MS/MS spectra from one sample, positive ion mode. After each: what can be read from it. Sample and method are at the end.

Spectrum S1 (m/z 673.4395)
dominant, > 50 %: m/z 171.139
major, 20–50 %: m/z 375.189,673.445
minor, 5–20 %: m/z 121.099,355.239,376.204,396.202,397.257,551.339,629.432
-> [M+H]+ of C32H64O14; best candidate, uncertain: CCCCCCCC(=O)OCCOCCOCCOCCOCCOCCOCCOCCOCCOCCOCCOCCO. Likely class: Fatty Acyls. This scan alone may not settle the call. Observed at 305 s.
Annotated peaks: 171.139 = C10H19O2+; 355.239 = C27H31+
Candidates for C32H64O14 [M+H]+, with the chance of each: CCCCCCCC(=O)OCCOCCOCCOCCOCCOCCOCCOCCOCCOCCOCCOCCO 0.63; CCCCC(CC)C(=O)OCCOCCOCCOCCOCCOCCOCCOCCOCCOCCOCCOCCO 0.07; none of these 0.30

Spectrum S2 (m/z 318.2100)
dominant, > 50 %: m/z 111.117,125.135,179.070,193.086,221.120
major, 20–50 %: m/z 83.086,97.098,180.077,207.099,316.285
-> Ion formula probably C16H32NO3S+. Some main peaks are unassigned, so the spectrum may be mixed. Observed at 307 s.

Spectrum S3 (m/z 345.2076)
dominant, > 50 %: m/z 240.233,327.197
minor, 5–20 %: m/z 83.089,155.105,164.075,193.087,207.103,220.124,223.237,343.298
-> Ion formula probably C21H29O4+. This scan alone may not settle the call. Some main peaks are unassigned, so the spectrum may be mixed. Observed at 306 s.

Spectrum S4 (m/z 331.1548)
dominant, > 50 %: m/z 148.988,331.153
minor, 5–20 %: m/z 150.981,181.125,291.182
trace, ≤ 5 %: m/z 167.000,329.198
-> Ion formula probably C14H28NaO5S+. This scan alone may not settle the call. Observed at 302 s.
Annotated peaks: 148.988 = C2H6NaO4S+; 331.153 = precursor
Candidates for C14H28O5S [M+Na]+, with the chance of each: 2-dodecanoyloxyethanesulfonic acid, CCCCCCCCCCCC(=O)OCCS(=O)(=O)O 0.29; none of these 0.71

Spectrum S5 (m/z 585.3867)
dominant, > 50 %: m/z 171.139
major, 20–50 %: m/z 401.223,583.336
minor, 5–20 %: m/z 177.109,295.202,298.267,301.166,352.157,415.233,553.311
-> Ion formula probably C28H57O12+. This scan alone may not settle the call. Some main peaks are unassigned, so the spectrum may be mixed. Observed at 304 s.

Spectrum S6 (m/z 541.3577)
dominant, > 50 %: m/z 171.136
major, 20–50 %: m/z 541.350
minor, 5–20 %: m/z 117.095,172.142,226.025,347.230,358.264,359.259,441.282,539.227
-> Ion formula probably C26H53O11+. Some main peaks are unassigned, so the spectrum may be mixed. Observed at 302 s.

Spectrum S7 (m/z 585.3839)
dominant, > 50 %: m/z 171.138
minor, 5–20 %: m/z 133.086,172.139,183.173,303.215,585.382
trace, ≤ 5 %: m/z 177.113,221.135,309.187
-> [M+H]+ of C28H56O12; best candidate, uncertain: CCCCCCCC(=O)OCCOCCOCCOCCOCCOCCOCCOCCOCCOCCO. Observed at 302 s.
Annotated peaks: 133.086 = C6H13O3+; 171.138 = C10H19O2+; 183.173 = C12H23O+; 303.215 = C16H31O5+; 585.382 = precursor
Candidates for C28H56O12 [M+H]+, with the chance of each: CCCCCCCC(=O)OCCOCCOCCOCCOCCOCCOCCOCCOCCOCCO 0.54; CCCCC(CC)C(=O)OCCOCCOCCOCCOCCOCCOCCOCCOCCOCCO 0.11; none of these 0.35

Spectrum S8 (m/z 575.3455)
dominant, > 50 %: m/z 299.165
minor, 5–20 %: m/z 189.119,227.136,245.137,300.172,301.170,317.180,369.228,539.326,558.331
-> Ion formula probably C29H51O11+. This scan alone may not settle the call. Observed at 308 s.
Annotated peaks: 245.137 = C12H21O5+; 299.165 = C19H23O3+; 369.228 = C20H33O6+

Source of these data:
Organism: Homo sapiens
Instrument: maXis
Preparation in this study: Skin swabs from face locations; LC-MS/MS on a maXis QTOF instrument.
Run details: treatment: Colgate facial cleanser; material: facial skin swab; time: day 14, 0 hours after use
Study: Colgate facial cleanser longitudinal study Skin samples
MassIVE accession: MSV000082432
